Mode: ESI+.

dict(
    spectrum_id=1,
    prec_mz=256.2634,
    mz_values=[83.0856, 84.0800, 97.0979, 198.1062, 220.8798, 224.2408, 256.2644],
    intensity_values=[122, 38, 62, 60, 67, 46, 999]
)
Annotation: Best ion formula, uncertain: C16H34NO+. It comes off at 7.8 min.

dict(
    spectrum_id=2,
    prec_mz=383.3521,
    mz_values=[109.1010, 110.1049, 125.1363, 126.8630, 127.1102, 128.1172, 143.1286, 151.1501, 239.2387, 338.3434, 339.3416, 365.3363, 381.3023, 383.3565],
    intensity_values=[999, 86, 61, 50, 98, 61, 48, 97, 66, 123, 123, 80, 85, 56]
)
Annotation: The ion is C24H47O3+. A better scan would help confirm this. Confidence 0.96. It comes off at 7.8 min.
Annotated peaks: 109.1010 C8H13+

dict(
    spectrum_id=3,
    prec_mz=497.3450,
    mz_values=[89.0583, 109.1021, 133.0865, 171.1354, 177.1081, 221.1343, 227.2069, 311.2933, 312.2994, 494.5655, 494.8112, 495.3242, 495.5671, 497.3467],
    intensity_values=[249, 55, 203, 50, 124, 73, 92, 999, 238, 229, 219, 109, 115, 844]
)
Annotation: Best ion formula, uncertain: C28H49O7+. A better scan would help confirm this. It comes off at 7.9 min.

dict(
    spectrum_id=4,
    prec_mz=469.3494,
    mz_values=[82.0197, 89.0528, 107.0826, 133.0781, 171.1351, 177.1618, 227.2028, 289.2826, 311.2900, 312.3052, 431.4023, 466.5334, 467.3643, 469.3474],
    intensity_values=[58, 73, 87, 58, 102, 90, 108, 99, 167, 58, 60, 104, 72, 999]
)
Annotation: No confident match or formula. It comes off at 7.9 min.

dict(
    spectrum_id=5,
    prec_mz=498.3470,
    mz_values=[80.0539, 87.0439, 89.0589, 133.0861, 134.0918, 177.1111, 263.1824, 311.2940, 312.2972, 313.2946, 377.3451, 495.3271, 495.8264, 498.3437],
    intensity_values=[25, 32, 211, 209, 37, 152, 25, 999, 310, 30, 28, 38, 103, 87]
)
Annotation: By mass alone: 89.0589 C4H9O2+. Commonly read as 89.0589 (polyethylene glycol unit), though other structures fit. It comes off at 7.9 min.

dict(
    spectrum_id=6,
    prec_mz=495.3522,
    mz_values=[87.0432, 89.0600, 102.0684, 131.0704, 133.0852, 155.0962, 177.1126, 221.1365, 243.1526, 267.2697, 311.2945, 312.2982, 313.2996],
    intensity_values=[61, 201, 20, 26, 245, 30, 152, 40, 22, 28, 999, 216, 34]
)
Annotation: Best ion formula, uncertain: C24H52N2O6P+. A better scan would help confirm this. Confidence 0.71. It comes off at 7.9 min.
Annotated peaks: 87.0432 C4H7O2+; 311.2945 C20H39O2+ (C4H13N2O4P lost)

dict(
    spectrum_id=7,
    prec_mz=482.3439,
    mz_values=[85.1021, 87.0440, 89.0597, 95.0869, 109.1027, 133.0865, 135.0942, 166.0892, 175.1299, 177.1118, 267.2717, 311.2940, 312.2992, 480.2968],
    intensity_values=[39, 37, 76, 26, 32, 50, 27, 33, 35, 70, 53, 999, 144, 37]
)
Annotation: By mass alone: 89.0597 C4H9O2+. It comes off at 7.9 min.

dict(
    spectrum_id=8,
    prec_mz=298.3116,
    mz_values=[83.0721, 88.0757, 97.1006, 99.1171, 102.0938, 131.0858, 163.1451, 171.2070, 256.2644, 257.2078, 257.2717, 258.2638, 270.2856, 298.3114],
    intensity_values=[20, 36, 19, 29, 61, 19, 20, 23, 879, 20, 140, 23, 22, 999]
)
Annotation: C19H40NO+; most likely C19H39NO as [M+H]+. No structure assigned. Confidence 0.86. It comes off at 7.9 min.
Annotated peaks: 88.0757 C4H10NO+; 256.2644 C16H34NO+ (C3H6 lost); 298.3114 C19H40NO+ (precursor)

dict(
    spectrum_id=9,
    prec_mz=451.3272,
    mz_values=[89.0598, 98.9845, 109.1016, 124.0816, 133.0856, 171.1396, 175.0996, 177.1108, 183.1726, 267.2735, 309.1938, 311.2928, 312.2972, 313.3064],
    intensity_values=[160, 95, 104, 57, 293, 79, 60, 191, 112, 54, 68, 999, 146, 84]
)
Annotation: By mass alone: 109.1016 C8H13+, 89.0598 C4H9O2+. Commonly read as 89.0598 (polyethylene glycol unit), though other structures fit. It comes off at 7.9 min.

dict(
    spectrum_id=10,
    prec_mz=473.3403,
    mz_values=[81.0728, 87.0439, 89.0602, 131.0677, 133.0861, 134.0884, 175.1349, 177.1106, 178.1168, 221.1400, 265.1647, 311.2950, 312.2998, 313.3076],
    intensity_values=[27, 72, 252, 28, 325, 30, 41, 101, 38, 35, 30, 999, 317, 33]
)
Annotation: Tentatively Phylloquinone, CC(=CCC1=C(C)C(=O)c2ccccc2C1=O)CCCC(C)CCCC(C)CCCC(C)C or a related isomer (C31H46O2, [M+Na]+). A better scan would help confirm this. Confidence 0.51. It comes off at 7.9 min.
Ranked candidates for C31H46O2 [M+Na]+: Phylloquinone, CC(=CCC1=C(C)C(=O)c2ccccc2C1=O)CCCC(C)CCCC(C)CCCC(C)C (0.51); something else (0.49)
Annotated peaks: 87.0439 C4H7O2+; 311.2950 C20H39O2+ (C11H7Na lost)

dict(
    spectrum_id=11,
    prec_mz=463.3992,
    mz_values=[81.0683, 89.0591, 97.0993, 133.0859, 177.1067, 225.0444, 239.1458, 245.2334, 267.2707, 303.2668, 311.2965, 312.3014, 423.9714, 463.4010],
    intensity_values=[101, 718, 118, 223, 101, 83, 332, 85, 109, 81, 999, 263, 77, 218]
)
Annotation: The ion is C26H55O6+. A better scan would help confirm this. Some main peaks are unassigned, so the spectrum may be mixed. It comes off at 7.9 min.

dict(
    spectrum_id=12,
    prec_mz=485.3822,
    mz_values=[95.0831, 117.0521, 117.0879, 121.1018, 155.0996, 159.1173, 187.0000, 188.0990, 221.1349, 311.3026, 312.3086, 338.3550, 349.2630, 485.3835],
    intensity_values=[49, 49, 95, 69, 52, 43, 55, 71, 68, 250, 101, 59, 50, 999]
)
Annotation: Best ion formula, uncertain: C28H53O6+. A better scan would help confirm this. It comes off at 8.0 min.

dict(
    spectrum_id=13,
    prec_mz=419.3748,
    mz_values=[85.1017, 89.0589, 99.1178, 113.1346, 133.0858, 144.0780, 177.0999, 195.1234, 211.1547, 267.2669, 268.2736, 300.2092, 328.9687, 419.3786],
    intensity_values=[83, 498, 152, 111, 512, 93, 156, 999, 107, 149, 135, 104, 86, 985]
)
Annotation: Formula candidates: C24H51O5+, score 0.16. By mass alone: 89.0589 C4H9O2+, 85.1017 C6H13+. Commonly read as 89.0589 (polyethylene glycol unit), though other structures fit. It comes off at 8.0 min.

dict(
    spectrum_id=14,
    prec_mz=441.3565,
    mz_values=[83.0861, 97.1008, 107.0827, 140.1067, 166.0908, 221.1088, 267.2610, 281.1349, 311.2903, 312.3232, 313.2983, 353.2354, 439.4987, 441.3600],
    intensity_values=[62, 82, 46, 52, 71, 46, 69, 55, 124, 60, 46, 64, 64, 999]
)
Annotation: By mass alone: 97.1008 C7H13+, 83.0861 C6H11+. It comes off at 8.0 min.

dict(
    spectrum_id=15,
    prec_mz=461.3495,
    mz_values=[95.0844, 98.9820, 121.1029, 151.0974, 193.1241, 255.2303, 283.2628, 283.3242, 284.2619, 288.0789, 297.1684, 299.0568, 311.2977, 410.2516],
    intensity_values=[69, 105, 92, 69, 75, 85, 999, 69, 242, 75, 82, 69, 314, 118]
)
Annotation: Best ion formula, uncertain: C25H49O7+. A better scan would help confirm this. Confidence 0.74. It comes off at 8.0 min.
Annotated peaks: 95.0844 C7H11+; 255.2303 C16H31O2+; 283.2628 C18H35O2+ (C7H14O5 lost)

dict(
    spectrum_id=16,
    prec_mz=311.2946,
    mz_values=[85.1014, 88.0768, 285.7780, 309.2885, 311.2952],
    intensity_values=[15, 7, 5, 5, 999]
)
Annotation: C20H39O2+; most likely C20H38O2 as [M+H]+. No structure assigned. It comes off at 8.0 min.

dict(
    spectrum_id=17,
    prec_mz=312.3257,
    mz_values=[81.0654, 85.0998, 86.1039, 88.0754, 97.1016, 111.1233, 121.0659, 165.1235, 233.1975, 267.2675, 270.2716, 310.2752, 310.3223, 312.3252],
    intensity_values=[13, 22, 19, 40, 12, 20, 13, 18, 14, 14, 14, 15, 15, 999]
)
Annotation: C20H42NO+; most likely C20H41NO as [M+H]+. No structure assigned. It comes off at 8.1 min.

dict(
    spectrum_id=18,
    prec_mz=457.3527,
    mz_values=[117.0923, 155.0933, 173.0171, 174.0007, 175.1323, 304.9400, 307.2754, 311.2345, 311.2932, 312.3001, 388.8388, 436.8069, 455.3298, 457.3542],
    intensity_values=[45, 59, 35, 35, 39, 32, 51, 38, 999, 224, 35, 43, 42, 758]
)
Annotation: Best ion formula, uncertain: C26H49O6+. A better scan would help confirm this. Confidence 0.88. It comes off at 8.1 min.
Annotated peaks: 311.2932 C20H39O2+ (C6H10O4 lost); 457.3542 C26H49O6+ (precursor)

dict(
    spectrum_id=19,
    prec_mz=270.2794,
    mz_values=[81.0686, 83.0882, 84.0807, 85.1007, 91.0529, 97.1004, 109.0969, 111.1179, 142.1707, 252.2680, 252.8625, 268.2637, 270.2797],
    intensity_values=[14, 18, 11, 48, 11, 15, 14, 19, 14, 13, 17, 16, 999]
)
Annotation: C17H36NO+; most likely C17H35NO as [M+H]+. No structure assigned. It comes off at 8.1 min.

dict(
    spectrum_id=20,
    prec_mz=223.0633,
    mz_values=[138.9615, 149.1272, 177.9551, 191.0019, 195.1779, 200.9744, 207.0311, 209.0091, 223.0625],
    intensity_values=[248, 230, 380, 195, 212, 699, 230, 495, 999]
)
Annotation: Reads as siloxane background ion. A better scan would help confirm this. Confidence 0.93. It comes off at 8.1 min.

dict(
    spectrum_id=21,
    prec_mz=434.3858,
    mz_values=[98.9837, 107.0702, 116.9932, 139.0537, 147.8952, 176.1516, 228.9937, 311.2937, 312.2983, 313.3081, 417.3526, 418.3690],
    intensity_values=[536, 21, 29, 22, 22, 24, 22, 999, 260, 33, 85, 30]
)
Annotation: The ion is C24H52NO5+. Some main peaks are unassigned, so the spectrum may be mixed. It comes off at 8.2 min.

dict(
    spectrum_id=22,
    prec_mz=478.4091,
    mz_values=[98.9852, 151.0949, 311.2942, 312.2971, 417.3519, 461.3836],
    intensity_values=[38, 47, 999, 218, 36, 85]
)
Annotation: The ion is C26H56NO6+. Some main peaks are unassigned, so the spectrum may be mixed. It comes off at 8.2 min.

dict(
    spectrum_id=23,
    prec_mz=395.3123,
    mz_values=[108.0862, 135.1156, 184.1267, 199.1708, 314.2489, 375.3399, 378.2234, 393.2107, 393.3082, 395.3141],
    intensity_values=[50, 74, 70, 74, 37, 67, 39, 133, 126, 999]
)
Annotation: Best ion formula, uncertain: C22H44NaO4+. This ion alone may not settle the call. It comes off at 8.2 min.

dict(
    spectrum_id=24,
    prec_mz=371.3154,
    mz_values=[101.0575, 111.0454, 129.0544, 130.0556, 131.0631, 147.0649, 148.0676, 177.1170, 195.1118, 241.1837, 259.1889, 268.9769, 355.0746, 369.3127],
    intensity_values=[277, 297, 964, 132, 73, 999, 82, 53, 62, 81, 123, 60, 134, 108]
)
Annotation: [M+H]+ of C22H42O4, probably Di(2-ethylhexyl) adipate, CCCCC(CC)COC(=O)CCCCC(=O)OCC(CC)CCCC. Confidence 0.83. It comes off at 8.3 min.
Ranked candidates for C22H42O4 [M+H]+: Di(2-ethylhexyl) adipate, CCCCC(CC)COC(=O)CCCCC(=O)OCC(CC)CCCC (0.83); something else (0.17)
Annotated peaks: 129.0544 C6H9O3+; 147.0649 C6H11O4+; 259.1889 C14H27O4+ (*OC(=O)CCCCC(=O)OCC(CC)CCCC)

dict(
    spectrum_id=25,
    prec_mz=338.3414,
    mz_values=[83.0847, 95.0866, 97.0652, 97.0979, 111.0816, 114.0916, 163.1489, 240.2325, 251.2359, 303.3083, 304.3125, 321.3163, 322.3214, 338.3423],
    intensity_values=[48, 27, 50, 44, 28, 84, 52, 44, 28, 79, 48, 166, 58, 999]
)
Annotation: Probably FA 22:1 amide, C22H43NO, as [M+H]+. Confidence 0.90. It comes off at 8.3 min.
Annotated peaks: 83.0847 C6H11+; 97.0652 C6H9O+; 114.0916 C6H12NO+; 240.2325 C15H30NO+ (C7H14 lost); 251.2359 C17H31O+ (C5H13N lost); 321.3163 C22H41O+ (NH3 lost); 338.3423 C22H44NO+ (precursor)

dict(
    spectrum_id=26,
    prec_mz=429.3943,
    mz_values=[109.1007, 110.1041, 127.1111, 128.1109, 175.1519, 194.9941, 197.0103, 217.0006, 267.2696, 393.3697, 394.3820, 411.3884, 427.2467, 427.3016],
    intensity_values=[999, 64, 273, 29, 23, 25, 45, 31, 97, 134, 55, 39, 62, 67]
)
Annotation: The ion is C26H53O4+. A better scan would help confirm this. Confidence 0.91. It comes off at 8.3 min.
Annotated peaks: 109.1007 C8H13+; 127.1111 C8H15O+; 393.3697 C26H49O2+ (2 H2O lost)

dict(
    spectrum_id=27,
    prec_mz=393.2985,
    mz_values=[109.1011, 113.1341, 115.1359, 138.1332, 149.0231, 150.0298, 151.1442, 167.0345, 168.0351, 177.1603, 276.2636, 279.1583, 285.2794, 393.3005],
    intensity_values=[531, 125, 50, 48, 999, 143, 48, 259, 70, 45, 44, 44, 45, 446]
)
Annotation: Best ion formula, uncertain: C24H41O4+. A better scan would help confirm this. Confidence 0.70. It comes off at 8.4 min.
Ranked candidates for C24H40O4 [M+H]+: Muqubilin, CC(=CCCC1(C)CCC(C(C)C(=O)O)OO1)CCC1=C(C)CCCC1(C)C (0.23); C=C1CCCC2C1(C)CCC(C)C2(C)CCC1(C)CCC(C(C)C(=O)O)OO1 (0.10); diacarperoxide D, CC1=C(CCC2(C)CCC(C(C)C(=O)O)OO2)C2(C)CCCC(C)(C)C2CC1 (0.03); something else (0.64)
Annotated peaks: 109.1011 C8H13+; 149.0231 C8H5O3+; 167.0345 C8H7O4+; 279.1583 C16H23O4+ (C8H18 lost); 285.2794 C18H37O2+ (C6H4O2 lost); 393.3005 C24H41O4+ (precursor)

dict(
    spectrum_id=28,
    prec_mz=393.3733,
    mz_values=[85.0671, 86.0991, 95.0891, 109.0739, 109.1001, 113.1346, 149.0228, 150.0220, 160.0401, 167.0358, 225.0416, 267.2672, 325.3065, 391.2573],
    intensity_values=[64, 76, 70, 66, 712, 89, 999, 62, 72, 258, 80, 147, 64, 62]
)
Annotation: Best ion formula, uncertain: C26H49O2+. A better scan would help confirm this. It comes off at 8.4 min.

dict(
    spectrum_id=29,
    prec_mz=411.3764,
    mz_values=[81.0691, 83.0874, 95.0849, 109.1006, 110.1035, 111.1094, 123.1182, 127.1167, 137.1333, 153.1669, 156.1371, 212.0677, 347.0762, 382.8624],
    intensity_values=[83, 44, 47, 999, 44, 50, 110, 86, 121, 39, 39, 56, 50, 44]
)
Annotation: By mass alone: 109.1006 C8H13+, 81.0691 C6H9+. It comes off at 8.4 min.

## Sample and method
Species: Homo sapiens
Acquired on: maXis impact HD
This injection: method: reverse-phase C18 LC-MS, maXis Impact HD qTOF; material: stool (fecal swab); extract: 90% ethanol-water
Dataset: American Gut Phase 1 - Metabolomics
Tags: human, stool, fecal, metabolome
Repository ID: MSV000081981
